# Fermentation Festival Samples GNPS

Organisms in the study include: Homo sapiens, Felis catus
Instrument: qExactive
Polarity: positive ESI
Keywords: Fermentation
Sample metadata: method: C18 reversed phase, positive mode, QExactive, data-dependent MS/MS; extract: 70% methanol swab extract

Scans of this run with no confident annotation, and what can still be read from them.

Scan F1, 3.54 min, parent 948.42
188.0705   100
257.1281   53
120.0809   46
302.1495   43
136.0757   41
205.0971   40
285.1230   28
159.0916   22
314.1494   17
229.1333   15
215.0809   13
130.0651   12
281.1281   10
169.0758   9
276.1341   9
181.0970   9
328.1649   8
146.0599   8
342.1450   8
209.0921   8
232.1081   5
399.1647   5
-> Small ions: 159.0916 C10H11N2+, 136.0757 C8H10NO+, 130.0651 C9H8N+, 120.0809 C8H10N+. No formula scored well. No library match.

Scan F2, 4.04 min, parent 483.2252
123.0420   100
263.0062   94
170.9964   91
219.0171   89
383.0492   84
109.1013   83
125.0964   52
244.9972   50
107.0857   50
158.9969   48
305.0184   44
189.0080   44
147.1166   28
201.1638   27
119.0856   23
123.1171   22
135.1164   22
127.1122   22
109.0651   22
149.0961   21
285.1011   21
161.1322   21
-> Small ions: 161.1322 C12H17+, 149.0961 C10H13O+, 147.1166 C11H15+, 135.1164 C10H15+, 127.1122 C8H15O+, 125.0964 C8H13O+, 123.1171 C9H15+, 119.0856 C9H11+, 109.1013 C8H13+, 109.0651 C7H9O+, 107.0857 C8H11+. No formula scored well. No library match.

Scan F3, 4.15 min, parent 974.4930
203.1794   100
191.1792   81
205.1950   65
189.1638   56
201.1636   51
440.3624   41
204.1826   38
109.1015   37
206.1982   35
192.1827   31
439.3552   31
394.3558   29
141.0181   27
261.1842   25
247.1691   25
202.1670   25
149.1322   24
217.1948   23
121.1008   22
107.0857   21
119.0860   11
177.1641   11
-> Small ions: 149.1322 C11H17+, 119.0860 C9H11+, 109.1015 C8H13+, 107.0857 C8H11+. No formula scored well. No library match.

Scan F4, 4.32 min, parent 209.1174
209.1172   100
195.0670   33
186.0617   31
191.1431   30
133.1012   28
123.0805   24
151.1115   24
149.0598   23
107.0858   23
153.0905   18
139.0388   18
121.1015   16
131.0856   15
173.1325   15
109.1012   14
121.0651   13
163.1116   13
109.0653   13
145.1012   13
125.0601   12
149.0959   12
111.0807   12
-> Small ions: 163.1116 C11H15O+, 151.1115 C10H15O+, 149.0959 C10H13O+, 145.1012 C11H13+, 139.0388 C7H7O3+, 133.1012 C10H13+, 131.0856 C10H11+, 125.0601 C7H9O2+, 123.0805 C8H11O+, 121.0651 C8H9O+, 111.0807 C7H11O+, 109.1012 C8H13+, 109.0653 C7H9O+, 107.0858 C8H11+. No formula scored well. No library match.

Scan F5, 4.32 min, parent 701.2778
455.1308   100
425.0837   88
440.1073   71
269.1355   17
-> No formula scored well. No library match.

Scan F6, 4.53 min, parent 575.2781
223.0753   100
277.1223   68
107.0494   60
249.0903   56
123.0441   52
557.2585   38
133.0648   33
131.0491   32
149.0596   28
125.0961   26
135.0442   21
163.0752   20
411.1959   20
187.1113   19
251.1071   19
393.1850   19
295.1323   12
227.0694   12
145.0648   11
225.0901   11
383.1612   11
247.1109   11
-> Small ions: 125.0961 C8H13O+, 123.0441 C7H7O2+, 107.0494 C7H7O+. No formula scored well. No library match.

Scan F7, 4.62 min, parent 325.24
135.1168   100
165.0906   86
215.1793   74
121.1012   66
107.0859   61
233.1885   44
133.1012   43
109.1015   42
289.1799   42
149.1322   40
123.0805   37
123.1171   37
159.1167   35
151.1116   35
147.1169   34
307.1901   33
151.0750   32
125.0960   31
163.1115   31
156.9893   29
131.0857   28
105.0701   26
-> Small ions: 149.1322 C11H17+, 147.1169 C11H15+, 135.1168 C10H15+, 133.1012 C10H13+, 125.0960 C8H13O+, 123.1171 C9H15+, 123.0805 C8H11O+, 109.1015 C8H13+, 107.0859 C8H11+, 105.0701 C8H9+. No formula scored well. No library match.

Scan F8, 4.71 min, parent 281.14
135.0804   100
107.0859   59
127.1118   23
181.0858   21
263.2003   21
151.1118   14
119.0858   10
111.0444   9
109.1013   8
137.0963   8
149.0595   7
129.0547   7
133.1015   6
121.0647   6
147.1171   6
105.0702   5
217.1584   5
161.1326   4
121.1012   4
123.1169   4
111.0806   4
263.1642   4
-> Small ions: 151.1118 C10H15O+, 147.1171 C11H15+, 137.0963 C9H13O+, 135.0804 C9H11O+, 133.1015 C10H13+, 129.0547 C6H9O3+, 127.1118 C8H15O+, 121.0647 C8H9O+, 119.0858 C9H11+, 111.0444 C6H7O2+, 109.1013 C8H13+, 107.0859 C8H11+, 105.0702 C8H9+. No formula scored well. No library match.

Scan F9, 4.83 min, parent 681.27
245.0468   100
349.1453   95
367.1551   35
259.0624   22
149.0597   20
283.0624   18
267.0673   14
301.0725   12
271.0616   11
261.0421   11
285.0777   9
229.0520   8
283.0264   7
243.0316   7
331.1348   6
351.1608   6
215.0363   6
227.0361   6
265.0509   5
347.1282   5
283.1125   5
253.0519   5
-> No formula scored well. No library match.

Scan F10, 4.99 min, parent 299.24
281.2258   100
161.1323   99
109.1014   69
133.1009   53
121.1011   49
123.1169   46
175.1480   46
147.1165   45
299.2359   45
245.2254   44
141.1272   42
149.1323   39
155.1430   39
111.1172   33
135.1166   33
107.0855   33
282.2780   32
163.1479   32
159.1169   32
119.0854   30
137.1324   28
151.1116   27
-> Small ions: 155.1430 C10H19O+, 141.1272 C9H17O+, 137.1324 C10H17+, 123.1169 C9H15+, 111.1172 C8H15+, 109.1014 C8H13+. No formula scored well. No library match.

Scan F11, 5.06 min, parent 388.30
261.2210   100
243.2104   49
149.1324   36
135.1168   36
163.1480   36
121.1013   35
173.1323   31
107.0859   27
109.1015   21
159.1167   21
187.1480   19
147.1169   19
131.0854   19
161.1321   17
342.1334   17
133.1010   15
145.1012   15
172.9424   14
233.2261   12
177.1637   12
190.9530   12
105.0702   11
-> Small ions: 173.1323 C13H17+, 163.1480 C12H19+, 161.1321 C12H17+, 159.1167 C12H15+, 149.1324 C11H17+, 147.1169 C11H15+, 145.1012 C11H13+, 135.1168 C10H15+, 133.1010 C10H13+, 131.0854 C10H11+, 109.1015 C8H13+, 107.0859 C8H11+, 105.0702 C8H9+. No formula scored well. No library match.

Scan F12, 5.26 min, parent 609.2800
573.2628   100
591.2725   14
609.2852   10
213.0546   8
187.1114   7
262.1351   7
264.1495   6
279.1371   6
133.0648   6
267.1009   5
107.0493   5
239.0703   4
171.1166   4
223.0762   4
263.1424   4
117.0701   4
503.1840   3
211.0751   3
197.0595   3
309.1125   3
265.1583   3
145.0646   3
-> No formula scored well. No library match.

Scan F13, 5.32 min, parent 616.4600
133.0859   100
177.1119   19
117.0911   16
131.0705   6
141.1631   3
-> Small ions: 133.0859 C6H13O3+, 131.0705 C6H11O3+, 117.0911 C6H13O2+. No formula scored well. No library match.

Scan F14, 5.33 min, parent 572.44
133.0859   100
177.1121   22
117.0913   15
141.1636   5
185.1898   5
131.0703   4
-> Small ions: 141.1636 C10H21+, 133.0859 C6H13O3+, 117.0913 C6H13O2+. No formula scored well. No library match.

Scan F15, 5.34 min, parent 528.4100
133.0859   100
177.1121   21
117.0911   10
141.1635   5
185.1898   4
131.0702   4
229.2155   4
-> Small ions: 133.0859 C6H13O3+, 117.0911 C6H13O2+. No formula scored well. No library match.

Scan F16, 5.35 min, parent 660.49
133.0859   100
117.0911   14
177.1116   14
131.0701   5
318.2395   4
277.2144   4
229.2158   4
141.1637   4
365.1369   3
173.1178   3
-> Small ions: 133.0859 C6H13O3+, 117.0911 C6H13O2+. No formula scored well. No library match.

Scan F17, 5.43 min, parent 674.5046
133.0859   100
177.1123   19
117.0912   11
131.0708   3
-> Small ions: 133.0859 C6H13O3+, 117.0912 C6H13O2+. No formula scored well. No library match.

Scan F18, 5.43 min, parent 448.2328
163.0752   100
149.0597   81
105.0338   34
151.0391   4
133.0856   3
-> No formula scored well. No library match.

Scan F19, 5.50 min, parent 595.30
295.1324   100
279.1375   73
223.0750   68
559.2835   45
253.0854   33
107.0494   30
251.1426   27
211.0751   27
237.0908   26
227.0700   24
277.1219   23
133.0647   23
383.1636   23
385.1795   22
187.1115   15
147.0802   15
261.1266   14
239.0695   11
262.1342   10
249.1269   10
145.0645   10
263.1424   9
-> Small ions: 107.0494 C7H7O+. No formula scored well. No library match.

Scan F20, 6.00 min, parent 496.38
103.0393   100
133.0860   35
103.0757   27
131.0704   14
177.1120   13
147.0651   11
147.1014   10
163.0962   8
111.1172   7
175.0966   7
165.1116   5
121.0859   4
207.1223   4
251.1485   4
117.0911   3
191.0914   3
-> Small ions: 147.1014 C7H15O3+, 133.0860 C6H13O3+, 131.0704 C6H11O3+, 111.1172 C8H15+, 103.0757 C5H11O2+, 103.0393 C4H7O3+. No formula scored well. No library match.

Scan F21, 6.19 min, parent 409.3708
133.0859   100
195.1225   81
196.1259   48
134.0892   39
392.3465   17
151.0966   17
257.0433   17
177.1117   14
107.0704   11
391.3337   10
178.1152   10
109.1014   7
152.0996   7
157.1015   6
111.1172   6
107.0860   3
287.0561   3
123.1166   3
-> Tentative composition C22H50NO5+. The selected precursor is its M+1 isotope peak. (p = 0.72)

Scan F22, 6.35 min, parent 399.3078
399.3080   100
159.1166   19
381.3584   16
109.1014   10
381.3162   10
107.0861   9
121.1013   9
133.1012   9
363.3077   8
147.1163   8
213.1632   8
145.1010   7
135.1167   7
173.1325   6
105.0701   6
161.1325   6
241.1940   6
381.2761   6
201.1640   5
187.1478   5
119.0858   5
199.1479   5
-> Small ions: 173.1325 C13H17+, 161.1325 C12H17+, 159.1166 C12H15+, 147.1163 C11H15+, 145.1010 C11H13+, 135.1167 C10H15+, 133.1012 C10H13+, 119.0858 C9H11+, 109.1014 C8H13+, 107.0861 C8H11+, 105.0701 C8H9+. No formula scored well. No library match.
